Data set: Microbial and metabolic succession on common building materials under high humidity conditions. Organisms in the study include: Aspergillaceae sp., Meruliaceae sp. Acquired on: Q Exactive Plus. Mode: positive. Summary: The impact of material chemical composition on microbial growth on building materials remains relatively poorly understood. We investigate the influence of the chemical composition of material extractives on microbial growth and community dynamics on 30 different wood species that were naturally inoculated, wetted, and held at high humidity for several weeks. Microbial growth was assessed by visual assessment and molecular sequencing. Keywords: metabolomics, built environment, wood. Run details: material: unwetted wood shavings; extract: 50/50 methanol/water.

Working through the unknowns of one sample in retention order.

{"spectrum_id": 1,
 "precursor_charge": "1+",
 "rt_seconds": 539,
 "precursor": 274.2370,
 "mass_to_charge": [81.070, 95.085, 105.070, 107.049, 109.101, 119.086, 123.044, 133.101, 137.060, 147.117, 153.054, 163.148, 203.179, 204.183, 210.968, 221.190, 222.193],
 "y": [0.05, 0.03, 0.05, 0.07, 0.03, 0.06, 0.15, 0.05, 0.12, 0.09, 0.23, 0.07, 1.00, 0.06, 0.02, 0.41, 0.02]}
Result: C15H32NO3+; most likely C15H28O3 as [M+NH4]+. No structure assigned. Class: Prenol lipids.
Peaks: 221.190 C15H25O+ loss of 2 H2O + NH3 | 203.179 C15H23+ loss of H9NO3 | 163.148 C12H19+ | 147.117 C11H15+ | 133.101 C10H13+ | 119.086 C9H11+ | 107.049 C7H7O+ | 105.070 C8H9+ | 81.070 C6H9+

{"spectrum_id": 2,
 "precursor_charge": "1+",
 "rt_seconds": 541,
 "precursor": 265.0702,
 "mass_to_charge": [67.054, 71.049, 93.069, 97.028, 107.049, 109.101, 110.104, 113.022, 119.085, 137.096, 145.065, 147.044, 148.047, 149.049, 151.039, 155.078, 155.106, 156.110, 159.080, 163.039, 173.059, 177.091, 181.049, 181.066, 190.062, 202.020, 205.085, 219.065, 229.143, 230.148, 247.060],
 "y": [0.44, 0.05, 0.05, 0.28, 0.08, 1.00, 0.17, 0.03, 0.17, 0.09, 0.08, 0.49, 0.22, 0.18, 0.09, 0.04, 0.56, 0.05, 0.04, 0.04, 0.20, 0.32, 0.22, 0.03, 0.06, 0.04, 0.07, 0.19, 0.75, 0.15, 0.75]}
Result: Composition C13H13O6+; not identified further.
Peaks: 247.060 C13H11O5+ loss of H2O | 219.065 C12H11O4+ loss of CH2O2 | 181.049 C9H9O4+ loss of C4H4O2 | 177.091 C11H13O2+ loss of C2O4 | 173.059 C11H9O2+ loss of C2H4O4 | 163.039 C9H7O3+ | 159.080 C11H11O+ | 151.039 C8H7O3+ | 147.044 C9H7O2+ | 145.065 C10H9O+ | 119.085 C9H11+ | 107.049 C7H7O+ | 97.028 C5H5O2+ | 93.069 C7H9+ | 71.049 C4H7O+ | 67.054 C5H7+

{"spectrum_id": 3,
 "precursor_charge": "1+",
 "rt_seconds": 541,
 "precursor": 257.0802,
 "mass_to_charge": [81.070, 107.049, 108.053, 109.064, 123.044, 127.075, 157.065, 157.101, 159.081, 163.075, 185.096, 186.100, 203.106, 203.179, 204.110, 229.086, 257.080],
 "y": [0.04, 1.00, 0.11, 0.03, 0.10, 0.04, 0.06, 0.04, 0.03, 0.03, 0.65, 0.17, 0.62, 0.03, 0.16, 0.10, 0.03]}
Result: Ion formula probably C15H13O4+.
Peaks: 257.080 C15H13O4+ (precursor) | 229.086 C14H13O3+ loss of CO | 185.096 C13H13O+ loss of C2O3 | 157.101 C12H13+ loss of C3O4 | 157.065 C11H9O+ | 123.044 C7H7O2+ | 107.049 C7H7O+

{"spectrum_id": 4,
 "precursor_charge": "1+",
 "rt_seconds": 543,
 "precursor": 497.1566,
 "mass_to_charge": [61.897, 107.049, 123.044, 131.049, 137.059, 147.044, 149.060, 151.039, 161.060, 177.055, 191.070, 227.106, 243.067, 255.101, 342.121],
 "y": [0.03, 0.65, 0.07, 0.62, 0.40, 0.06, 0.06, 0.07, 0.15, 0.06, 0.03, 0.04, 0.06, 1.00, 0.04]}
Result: Ion formula probably C30H25O7+. Another ion of the same compound would help confirm this.
Peaks: 255.101 C16H15O3+ | 227.106 C15H15O2+ | 177.055 C10H9O3+ | 161.060 C10H9O2+ | 151.039 C8H7O3+ | 149.060 C9H9O2+ | 147.044 C9H7O2+ | 137.059 C8H9O2+ | 131.049 C9H7O+ | 123.044 C7H7O2+ | 107.049 C7H7O+

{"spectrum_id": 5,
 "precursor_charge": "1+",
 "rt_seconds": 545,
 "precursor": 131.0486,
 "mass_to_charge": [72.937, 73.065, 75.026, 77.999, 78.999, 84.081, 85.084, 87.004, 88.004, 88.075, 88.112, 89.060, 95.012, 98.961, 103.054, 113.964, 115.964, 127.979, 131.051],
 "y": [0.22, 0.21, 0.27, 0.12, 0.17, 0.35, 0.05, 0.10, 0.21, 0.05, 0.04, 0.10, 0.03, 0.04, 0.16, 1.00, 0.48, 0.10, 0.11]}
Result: Precursor loses CO to 103.054. By mass alone: 103.054 C8H7+, 84.081 C5H10N+.

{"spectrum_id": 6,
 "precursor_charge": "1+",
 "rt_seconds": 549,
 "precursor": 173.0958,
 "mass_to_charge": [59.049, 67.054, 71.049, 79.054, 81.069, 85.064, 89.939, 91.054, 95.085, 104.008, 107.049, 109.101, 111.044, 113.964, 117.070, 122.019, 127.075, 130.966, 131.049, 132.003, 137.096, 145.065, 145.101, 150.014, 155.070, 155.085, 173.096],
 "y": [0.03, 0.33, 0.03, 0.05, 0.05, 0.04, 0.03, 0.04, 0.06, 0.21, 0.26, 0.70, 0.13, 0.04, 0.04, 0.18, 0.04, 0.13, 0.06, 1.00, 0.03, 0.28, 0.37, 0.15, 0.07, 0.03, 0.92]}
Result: Ion formula probably C12H13O+.

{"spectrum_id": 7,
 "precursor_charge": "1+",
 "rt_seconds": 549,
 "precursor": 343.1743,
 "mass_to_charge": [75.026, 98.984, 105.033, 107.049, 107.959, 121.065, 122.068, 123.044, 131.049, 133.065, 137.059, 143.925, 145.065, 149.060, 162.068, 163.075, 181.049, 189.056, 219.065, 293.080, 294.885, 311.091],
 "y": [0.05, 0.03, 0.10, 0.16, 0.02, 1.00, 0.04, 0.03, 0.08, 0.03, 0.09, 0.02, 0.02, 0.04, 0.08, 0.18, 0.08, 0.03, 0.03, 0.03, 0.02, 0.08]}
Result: Ion formula probably C17H27O7+.
Peaks: 181.049 C9H9O4+ | 163.075 C10H11O2+ | 137.059 C8H9O2+ | 131.049 C9H7O+ | 121.065 C8H9O+ | 107.049 C7H7O+ | 105.033 C7H5O+

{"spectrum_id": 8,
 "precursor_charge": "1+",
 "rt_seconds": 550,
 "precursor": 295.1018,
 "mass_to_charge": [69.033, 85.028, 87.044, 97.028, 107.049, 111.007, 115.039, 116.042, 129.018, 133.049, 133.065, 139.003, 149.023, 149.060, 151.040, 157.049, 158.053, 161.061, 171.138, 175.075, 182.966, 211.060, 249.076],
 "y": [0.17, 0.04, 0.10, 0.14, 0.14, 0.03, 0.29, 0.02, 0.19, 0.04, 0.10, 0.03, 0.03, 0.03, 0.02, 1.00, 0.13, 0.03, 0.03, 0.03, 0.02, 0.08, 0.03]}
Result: Ion formula probably C11H19O9+.
Peaks: 211.060 C10H11O5+ loss of CH8O4 | 157.049 C7H9O4+ | 133.065 C9H9O+ | 129.018 C5H5O4+ | 115.039 C5H7O3+ | 107.049 C7H7O+ | 97.028 C5H5O2+ | 87.044 C4H7O2+ | 85.028 C4H5O2+ | 69.033 C4H5O+

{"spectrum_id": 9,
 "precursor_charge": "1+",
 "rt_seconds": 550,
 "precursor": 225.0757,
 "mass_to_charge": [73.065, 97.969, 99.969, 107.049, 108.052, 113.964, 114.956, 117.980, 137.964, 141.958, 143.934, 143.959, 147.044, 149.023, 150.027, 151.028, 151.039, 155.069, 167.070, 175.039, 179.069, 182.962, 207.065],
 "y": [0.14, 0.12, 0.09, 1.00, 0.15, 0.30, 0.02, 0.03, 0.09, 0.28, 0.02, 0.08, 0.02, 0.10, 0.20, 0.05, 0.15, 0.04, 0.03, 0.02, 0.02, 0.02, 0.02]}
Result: C11H13O5+; most likely C11H12O5 as [M+H]+. No structure assigned.
Peaks: 155.069 C8H11O3+ loss of C3H2O2 | 151.039 C8H7O3+ loss of C3H6O2 | 149.023 C8H5O3+ loss of C3H8O2 | 107.049 C7H7O+ | 73.065 C4H9O+

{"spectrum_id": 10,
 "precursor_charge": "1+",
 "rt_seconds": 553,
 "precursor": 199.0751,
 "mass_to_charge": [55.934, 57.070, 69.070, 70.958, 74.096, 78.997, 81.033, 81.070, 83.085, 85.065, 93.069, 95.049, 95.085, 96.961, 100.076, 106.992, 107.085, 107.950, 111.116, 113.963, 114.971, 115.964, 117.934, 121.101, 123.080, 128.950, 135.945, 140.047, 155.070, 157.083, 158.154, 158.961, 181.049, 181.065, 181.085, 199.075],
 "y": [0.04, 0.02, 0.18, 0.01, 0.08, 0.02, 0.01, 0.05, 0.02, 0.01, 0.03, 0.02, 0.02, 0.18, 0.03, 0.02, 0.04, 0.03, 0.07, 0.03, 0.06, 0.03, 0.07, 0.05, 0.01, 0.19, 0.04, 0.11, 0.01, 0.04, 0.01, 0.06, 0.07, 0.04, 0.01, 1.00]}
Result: Composition C13H11O2+; not identified further. May be an in-source fragment.

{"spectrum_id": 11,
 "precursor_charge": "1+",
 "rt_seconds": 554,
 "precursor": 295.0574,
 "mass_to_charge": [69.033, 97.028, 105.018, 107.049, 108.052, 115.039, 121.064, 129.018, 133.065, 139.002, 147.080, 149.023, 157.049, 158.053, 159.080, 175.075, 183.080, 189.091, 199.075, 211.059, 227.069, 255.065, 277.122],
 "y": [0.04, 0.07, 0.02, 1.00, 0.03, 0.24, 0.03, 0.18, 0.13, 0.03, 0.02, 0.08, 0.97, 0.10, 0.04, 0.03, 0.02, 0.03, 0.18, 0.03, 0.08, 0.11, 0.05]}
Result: Ion formula probably C15H12NaO5+.
Peaks: 255.065 C15H11O4+ loss of HNaO | 227.069 C14H11O3+ loss of CHNaO2 | 199.075 C13H11O2+ loss of C2HNaO3 | 159.080 C11H11O+ | 157.049 C7H9O4+ | 149.023 C8H5O3+ | 133.065 C9H9O+ | 129.018 C5H5O4+ | 115.039 C5H7O3+ | 107.049 C7H7O+ | 97.028 C5H5O2+ | 69.033 C4H5O+

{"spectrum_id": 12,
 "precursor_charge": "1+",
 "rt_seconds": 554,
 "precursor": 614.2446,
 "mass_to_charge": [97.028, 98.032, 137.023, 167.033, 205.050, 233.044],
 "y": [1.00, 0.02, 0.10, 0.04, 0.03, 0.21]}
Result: Ranked ion formulas (unconfirmed): C28H40NO14+ 0.80. If right, neutral C28H36O14, [M+NH4]+. Assuming C28H40NO14+: assigned ions: 233.044 C12H9O5+, 167.033 C8H7O4+, 137.023 C7H5O3+, 97.028 C5H5O2+.

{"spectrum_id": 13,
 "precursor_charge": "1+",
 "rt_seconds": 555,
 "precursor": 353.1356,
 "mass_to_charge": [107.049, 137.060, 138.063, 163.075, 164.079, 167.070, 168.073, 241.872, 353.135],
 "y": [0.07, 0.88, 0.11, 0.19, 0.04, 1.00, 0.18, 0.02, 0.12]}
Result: C19H22NaO5+; most likely C19H22O5 as [M+Na]+. No structure assigned. Another ion of the same compound would help confirm this.
Peaks: 353.135 C19H22NaO5+ (precursor) | 167.070 C9H11O3+ | 163.075 C10H11O2+ | 137.060 C8H9O2+ | 107.049 C7H7O+

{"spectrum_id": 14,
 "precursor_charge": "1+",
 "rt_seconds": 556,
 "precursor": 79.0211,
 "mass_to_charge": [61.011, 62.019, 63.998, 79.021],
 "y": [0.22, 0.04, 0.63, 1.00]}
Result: C2H6OS, seen as [M+H]+; assigned to Dimethyl sulfoxide, C[S+](C)[O-].
Peaks: 79.021 C2H7OS+ (precursor) | 61.011 C2H5S+ loss of H2O
Chance of each structure for C2H6OS [M+H]+: Dimethyl sulfoxide, C[S+](C)[O-] 0.90 | none of these 0.10

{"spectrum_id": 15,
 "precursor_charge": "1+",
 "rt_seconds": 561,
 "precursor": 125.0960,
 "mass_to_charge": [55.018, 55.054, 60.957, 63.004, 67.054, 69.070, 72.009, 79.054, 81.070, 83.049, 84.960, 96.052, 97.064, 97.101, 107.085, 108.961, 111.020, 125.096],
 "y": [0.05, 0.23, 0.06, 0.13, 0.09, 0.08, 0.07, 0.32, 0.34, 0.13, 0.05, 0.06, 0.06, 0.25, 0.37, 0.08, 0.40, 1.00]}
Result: Composition C8H13O+; not identified further.
Peaks: 125.096 C8H13O+ (precursor) | 107.085 C8H11+ loss of H2O | 97.101 C7H13+ loss of CO | 97.064 C6H9O+ loss of C2H4 | 83.049 C5H7O+ loss of C3H6 | 81.070 C6H9+ loss of C2H4O | 79.054 C6H7+ loss of C2H6O | 69.070 C5H9+ loss of C3H4O | 67.054 C5H7+ loss of C3H6O | 55.054 C4H7+ loss of C4H6O | 55.018 C3H3O+ loss of C5H10

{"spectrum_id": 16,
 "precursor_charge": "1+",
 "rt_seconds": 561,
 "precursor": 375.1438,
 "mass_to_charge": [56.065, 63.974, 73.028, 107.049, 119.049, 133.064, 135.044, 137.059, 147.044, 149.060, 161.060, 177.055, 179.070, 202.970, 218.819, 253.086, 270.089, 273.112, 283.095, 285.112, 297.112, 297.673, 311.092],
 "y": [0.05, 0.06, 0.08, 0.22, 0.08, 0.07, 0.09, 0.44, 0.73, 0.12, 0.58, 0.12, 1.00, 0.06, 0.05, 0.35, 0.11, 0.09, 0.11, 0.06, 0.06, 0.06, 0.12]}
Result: C20H23O7+; most likely C20H22O7 as [M+H]+. No structure assigned.
Peaks: 311.092 C18H15O5+ loss of C2H8O2 | 297.112 C18H17O4+ loss of C2H6O3 | 285.112 C17H17O4+ loss of C3H6O3 | 283.095 C17H15O4+ loss of C3H8O3 | 273.112 C16H17O4+ | 270.089 C16H14O4+• | 253.086 C16H13O3+ | 179.070 C10H11O3+ | 177.055 C10H9O3+ | 161.060 C10H9O2+ | 149.060 C9H9O2+ | 147.044 C9H7O2+ | 137.059 C8H9O2+ | 135.044 C8H7O2+ | 133.064 C9H9O+ | 119.049 C8H7O+ | 107.049 C7H7O+ | 73.028 C3H5O2+
Chance of each structure for C20H22O7 [M+H]+: Erythro-Guaiacylglycerol-beta-coniferyl aldehyde ether, COc1cc(C(O)C(CO)Oc2ccc(C=CC=O)cc2OC)ccc1O 0.21 | COc1cc(C(O)C(O)COc2ccc(C=CC=O)cc2OC)ccc1O 0.12 | none of these 0.67
